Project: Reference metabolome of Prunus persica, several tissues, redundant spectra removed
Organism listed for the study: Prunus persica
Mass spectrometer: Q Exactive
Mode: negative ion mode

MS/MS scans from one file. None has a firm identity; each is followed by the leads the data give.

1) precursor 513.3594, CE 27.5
> (513.3594; 1000) <C32H49O5- precursor>
> (453.3391; 200) <C30H45O3->
> (423.4380; 7)
> (386.2047; 7)
> (381.9216; 8)
> (59.0139; 40) <C2H3O2->
Call: Best ion formula, uncertain: C32H49O5-.

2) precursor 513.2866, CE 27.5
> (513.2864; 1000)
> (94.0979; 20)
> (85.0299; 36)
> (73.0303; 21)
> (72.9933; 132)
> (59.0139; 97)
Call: Ranked ion formulas (unconfirmed): C30H41O7-, score 0.36. Low-mass fragments fit 85.0299 C4H5O2-, 72.9933 C2HO3-, 59.0139 C2H3O2-.

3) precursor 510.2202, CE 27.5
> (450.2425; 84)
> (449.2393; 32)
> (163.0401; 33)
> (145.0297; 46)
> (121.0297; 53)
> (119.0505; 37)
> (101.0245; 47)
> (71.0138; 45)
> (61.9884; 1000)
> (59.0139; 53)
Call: Low-mass fragments fit 59.0139 C2H3O2-.

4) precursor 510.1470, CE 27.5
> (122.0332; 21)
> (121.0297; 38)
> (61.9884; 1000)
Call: Unassigned.

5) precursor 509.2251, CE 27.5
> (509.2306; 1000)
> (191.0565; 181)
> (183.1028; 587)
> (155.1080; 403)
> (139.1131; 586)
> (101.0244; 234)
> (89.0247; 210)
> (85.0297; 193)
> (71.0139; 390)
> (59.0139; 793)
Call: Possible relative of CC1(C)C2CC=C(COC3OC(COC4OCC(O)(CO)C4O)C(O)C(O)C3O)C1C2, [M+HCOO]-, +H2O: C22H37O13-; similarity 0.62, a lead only. Ranked ion formulas (unconfirmed): C22H37O13-, score 0.70; C23H33N4O9-, score 0.17. Top candidate: [M+HCOO]- of C21H36O11. Assuming C22H37O13-: main product ions: 191.0565 C7H11O6-, 183.1028 C10H15O3-, 155.1080 C9H15O2-, 139.1131 C9H15O-, 101.0244 C4H5O3-, 89.0247 C3H5O3-, 85.0297 C4H5O2-, 71.0139 C3H3O2-, 59.0139 C2H3O2-.

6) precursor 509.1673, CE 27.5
> (401.1254; 70) <C21H21O8->
> (165.0558; 128) <C9H9O3->
> (147.0455; 47) <C9H7O2->
> (135.0453; 1000) <C8H7O2->
> (134.0376; 202) <C8H6O2-•>
> (121.0297; 96) <C7H5O2->
> (119.0504; 55) <C8H7O->
> (107.0504; 31)
> (87.0088; 28)
> (58.0060; 21)
Call: Best ion formula, uncertain: C24H29O12-.

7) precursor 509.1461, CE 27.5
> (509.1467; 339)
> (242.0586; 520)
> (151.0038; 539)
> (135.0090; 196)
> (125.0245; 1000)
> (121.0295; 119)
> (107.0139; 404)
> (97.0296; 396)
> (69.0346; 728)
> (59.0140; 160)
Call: Ranked ion formulas (unconfirmed): C27H25O10-, score 0.61; C28H21N4O6-, score 0.09. Top candidate: [M-H]- of C27H26O10. Assuming C27H25O10-: fragment formulas: 125.0245 C6H5O3-, 121.0295 C7H5O2-, 97.0296 C5H5O2-, 69.0346 C4H5O-, 59.0140 C2H3O2-.

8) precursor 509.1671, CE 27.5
> (192.0432; 108) <C10H8O4-•>
> (177.0194; 425) <C9H5O4->
> (163.0402; 76) <C9H7O3->
> (149.0243; 88) <C8H5O3->
> (147.0453; 184) <C9H7O2->
> (135.0452; 683) <C8H7O2->
> (121.0295; 1000) <C7H5O2->
> (119.0501; 179) <C8H7O->
> (71.0138; 57) <C3H3O2->
> (59.0139; 80) <C2H3O2->
Call: Best ion formula, uncertain: C24H29O12-.

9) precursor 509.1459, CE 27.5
> (509.1476; 69) <C27H25O10- precursor>
> (401.0886; 455) <C20H17O9->
> (243.0665; 79) <C14H11O4->
> (153.0195; 137) <C7H5O4->
> (137.0247; 65) <C7H5O3->
> (135.0089; 1000)
> (121.0297; 62) <C7H5O2->
> (109.0296; 92) <C6H5O2->
> (91.0189; 616)
> (59.0140; 49) <C2H3O2->
Call: Best ion formula, uncertain: C27H25O10-.

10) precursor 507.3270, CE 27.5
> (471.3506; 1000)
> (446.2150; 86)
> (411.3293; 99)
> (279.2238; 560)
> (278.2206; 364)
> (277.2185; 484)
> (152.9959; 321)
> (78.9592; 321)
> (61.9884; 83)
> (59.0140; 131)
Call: Neutral losses: HCl to 471.3506. Low-mass fragments fit 59.0140 C2H3O2-.

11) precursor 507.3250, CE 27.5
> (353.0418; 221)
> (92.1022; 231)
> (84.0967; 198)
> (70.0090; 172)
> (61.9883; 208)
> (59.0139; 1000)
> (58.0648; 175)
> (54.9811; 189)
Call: Best ion formula, uncertain: C30H48ClO4-. Some main peaks are unassigned, so the spectrum may be mixed.

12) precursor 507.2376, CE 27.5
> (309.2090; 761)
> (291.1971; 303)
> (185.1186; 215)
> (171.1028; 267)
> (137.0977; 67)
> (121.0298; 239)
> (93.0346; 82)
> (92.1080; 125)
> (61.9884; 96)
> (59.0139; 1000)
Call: Ranked ion formulas (unconfirmed): C22H39N2O9S-, score 0.20. Low-mass fragments fit 171.1028 C9H15O3-, 137.0977 C9H13O-, 93.0346 C6H5O-, 59.0139 C2H3O2-.

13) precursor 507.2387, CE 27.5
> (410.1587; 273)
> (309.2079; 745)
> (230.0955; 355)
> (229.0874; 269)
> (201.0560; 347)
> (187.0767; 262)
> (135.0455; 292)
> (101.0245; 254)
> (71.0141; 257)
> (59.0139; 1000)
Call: Ranked ion formulas (unconfirmed): C30H35O7-, score 0.89. Assuming C30H35O7-: assigned ions: 309.2079 C18H29O4-, 229.0874 C14H13O3-, 201.0560 C12H9O3-, 187.0767 C12H11O2-, 135.0455 C8H7O2-, 101.0245 C4H5O3-, 71.0141 C3H3O2-, 59.0139 C2H3O2-.

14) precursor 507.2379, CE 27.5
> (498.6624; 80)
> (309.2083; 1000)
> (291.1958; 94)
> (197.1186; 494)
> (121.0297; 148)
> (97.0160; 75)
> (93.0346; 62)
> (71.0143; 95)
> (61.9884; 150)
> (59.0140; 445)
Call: Low-mass fragments fit 93.0346 C6H5O-, 71.0143 C3H3O2-, 59.0140 C2H3O2-.

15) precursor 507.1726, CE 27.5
> (463.1831; 962) <C20H31O12->
> (403.1617; 281) <C18H27O10->
> (359.1714; 337) <C17H27O8->
> (181.1236; 628) <C11H17O2->
> (177.0406; 993) <C6H9O6->
> (87.0087; 188) <C3H3O3->
> (85.0295; 251) <C4H5O2->
> (75.0087; 490) <C2H3O3->
> (71.0138; 260) <C3H3O2->
> (59.0139; 1000) <C2H3O2->
Call: Best ion formula, uncertain: C21H31O14-.

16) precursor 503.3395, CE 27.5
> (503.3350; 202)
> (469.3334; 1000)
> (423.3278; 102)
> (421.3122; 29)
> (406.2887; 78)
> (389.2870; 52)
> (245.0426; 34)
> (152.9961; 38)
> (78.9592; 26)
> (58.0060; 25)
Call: Ion formula C30H47O6-; adduct and structure open.

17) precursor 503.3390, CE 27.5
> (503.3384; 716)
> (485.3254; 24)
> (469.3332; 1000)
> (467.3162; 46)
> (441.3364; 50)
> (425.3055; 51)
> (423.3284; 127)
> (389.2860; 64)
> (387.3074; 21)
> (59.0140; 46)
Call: Ion formula C30H47O6-; adduct and structure open.

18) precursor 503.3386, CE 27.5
> (503.3390; 1000) <C30H47O6- precursor>
> (485.3290; 76) <C30H45O5->
> (463.9106; 7)
> (441.1099; 6)
> (394.9102; 7)
> (164.9850; 7)
Call: Best ion formula, uncertain: C30H47O6-.

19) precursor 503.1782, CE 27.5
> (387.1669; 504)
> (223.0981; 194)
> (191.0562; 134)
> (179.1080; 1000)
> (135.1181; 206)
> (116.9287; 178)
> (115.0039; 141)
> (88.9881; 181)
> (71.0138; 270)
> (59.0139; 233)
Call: Ranked ion formulas (unconfirmed): C22H31O13-, score 0.49. Low-mass fragments fit 135.1181 C10H15-, 115.0039 C4H3O4-, 71.0138 C3H3O2-, 59.0139 C2H3O2-.

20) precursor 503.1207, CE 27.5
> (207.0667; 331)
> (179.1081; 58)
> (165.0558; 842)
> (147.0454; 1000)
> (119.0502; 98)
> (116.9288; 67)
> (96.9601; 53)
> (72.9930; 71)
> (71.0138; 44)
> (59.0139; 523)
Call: Ranked ion formulas (unconfirmed): C24H23O12-, score 0.57. Top candidate: [M-H]- of C24H24O12. Assuming C24H23O12-: main product ions: 207.0667 C11H11O4-, 179.1081 C11H15O2-, 165.0558 C9H9O3-, 147.0454 C9H7O2-, 119.0502 C8H7O-, 72.9930 C2HO3-, 71.0138 C3H3O2-, 59.0139 C2H3O2-.

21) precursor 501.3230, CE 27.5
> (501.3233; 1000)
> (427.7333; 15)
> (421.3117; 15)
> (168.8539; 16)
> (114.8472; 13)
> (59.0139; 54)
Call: Ranked ion formulas (unconfirmed): C30H45O6-, score 0.11. Low-mass fragments fit 59.0139 C2H3O2-.

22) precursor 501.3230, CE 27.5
> (501.3230; 1000) <C30H45O6- precursor>
> (483.3130; 54) <C30H43O5->
> (471.3121; 514) <C29H43O5->
> (471.2611; 11)
> (425.3058; 12)
> (421.3113; 87) <C29H41O2->
> (405.2795; 16)
Call: Best ion formula, uncertain: C30H45O6-.

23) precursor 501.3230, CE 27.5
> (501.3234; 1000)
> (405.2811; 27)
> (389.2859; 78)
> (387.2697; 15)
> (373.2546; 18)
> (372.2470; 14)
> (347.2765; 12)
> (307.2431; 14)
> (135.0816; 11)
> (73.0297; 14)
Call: Ranked ion formulas (unconfirmed): C31H41N4O2-, score 0.19. Low-mass fragments fit 135.0816 C9H11O-, 73.0297 C3H5O2-.

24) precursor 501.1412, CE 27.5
> (501.1405; 101) <C25H25O11- precursor>
> (327.0880; 602) <C18H15O6->
> (265.0875; 168) <C17H13O3->
> (191.0564; 1000) <C7H11O6->
> (173.0457; 92) <C7H9O5->
> (163.0399; 83) <C9H7O3->
> (143.0505; 127) <C10H7O->
> (119.0504; 216) <C8H7O->
> (93.0346; 367) <C6H5O->
> (85.0297; 137) <C4H5O2->
Call: C25H25O11-; most likely C25H26O11 as [M-H]-. No structure assigned.
Possible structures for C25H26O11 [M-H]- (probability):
- 0.15 O=C(O)C1C(c2ccc(O)cc2)C(C(=O)OC2CC(O)(C(=O)O)CC(O)C2O)C1c1ccc(O)cc1 (in silico)
- 0.85 other

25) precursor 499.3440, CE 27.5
> (499.3443; 1000) <C31H47O5- precursor>
> (453.3389; 105) <C30H45O3->
> (92.1080; 30)
> (61.9885; 13)
> (59.0140; 17) <C2H3O2->
Call: Best ion formula, uncertain: C31H47O5-.

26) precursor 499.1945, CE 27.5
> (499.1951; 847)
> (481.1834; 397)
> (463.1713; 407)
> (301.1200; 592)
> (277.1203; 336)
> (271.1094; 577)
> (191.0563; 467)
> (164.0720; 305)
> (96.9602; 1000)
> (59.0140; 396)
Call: Ranked ion formulas (unconfirmed): C23H35N2O6S2-, score 0.12. Neutral losses: H2O to 481.1834. Low-mass fragments fit 59.0140 C2H3O2-.

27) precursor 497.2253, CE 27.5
> (437.2034; 1000) <C19H33O11->
> (275.1507; 224) <C13H23O6->
> (191.0561; 229) <C7H11O6->
> (113.0245; 249) <C5H5O3->
> (101.0245; 630) <C4H5O3->
> (96.9601; 495)
> (85.0295; 396) <C4H5O2->
> (73.0295; 212) <C3H5O2->
> (71.0139; 601) <C3H3O2->
> (59.0139; 558) <C2H3O2->
Call: C21H37O13-; most likely C19H34O11 as [M+CH3COO]-. No structure assigned.

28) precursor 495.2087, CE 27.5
> (89.0245; 59) <C3H5O3->
> (88.9881; 1000) <C2HO4->
> (60.9932; 178) <CHO3->
> (59.0140; 26)
Call: Best ion formula, uncertain: C21H35O13-.

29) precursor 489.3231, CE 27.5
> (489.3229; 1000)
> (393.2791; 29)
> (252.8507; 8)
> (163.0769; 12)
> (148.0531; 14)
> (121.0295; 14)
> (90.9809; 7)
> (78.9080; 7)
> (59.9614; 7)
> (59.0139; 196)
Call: Ranked ion formulas (unconfirmed): C30H41N4O2-, score 0.26; C29H45O6-, score 0.23. Low-mass fragments fit 59.0139 C2H3O2-.

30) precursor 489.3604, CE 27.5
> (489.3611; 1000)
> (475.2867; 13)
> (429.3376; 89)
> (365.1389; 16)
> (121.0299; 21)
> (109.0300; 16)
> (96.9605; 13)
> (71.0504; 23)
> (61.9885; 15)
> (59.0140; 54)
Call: Low-mass fragments fit 109.0300 C6H5O2-, 71.0504 C4H7O-, 59.0140 C2H3O2-.

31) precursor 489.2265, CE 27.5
> (489.2257; 41) <C24H38ClO8- precursor>
> (291.1971; 1000) <C18H27O3->
> (273.1848; 43)
> (267.0670; 58)
> (247.2076; 120) <C17H27O->
> (165.1288; 153) <C11H17O->
> (121.0292; 61) <C7H5O2->
> (78.9592; 40) <CClO2->
> (61.9884; 41)
> (59.0137; 63) <C2H3O2->
Call: C24H38ClO8-; most likely C24H38O8 as [M+Cl]-. No structure assigned.

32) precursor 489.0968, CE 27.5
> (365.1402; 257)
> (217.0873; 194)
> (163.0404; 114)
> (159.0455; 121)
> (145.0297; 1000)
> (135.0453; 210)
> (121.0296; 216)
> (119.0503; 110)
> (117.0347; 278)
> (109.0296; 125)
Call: Ranked ion formulas (unconfirmed): C22H21N2O9S-, score 0.40. Low-mass fragments fit 109.0296 C6H5O2-.

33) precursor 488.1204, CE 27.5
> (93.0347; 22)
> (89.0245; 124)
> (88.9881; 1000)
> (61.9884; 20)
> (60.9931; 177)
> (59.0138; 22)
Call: Ranked ion formulas (unconfirmed): C23H22NO11-, score 0.74. Top candidate: [M-H]- of C23H23NO11. Assuming C23H22NO11-: fragment formulas: 89.0245 C3H5O3-, 88.9881 C2HO4-, 60.9931 CHO3-.

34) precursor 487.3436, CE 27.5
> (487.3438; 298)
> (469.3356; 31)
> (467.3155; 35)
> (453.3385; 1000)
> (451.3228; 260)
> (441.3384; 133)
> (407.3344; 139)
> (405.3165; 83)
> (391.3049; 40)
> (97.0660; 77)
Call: Ion formula C30H47O5-; adduct and structure open.
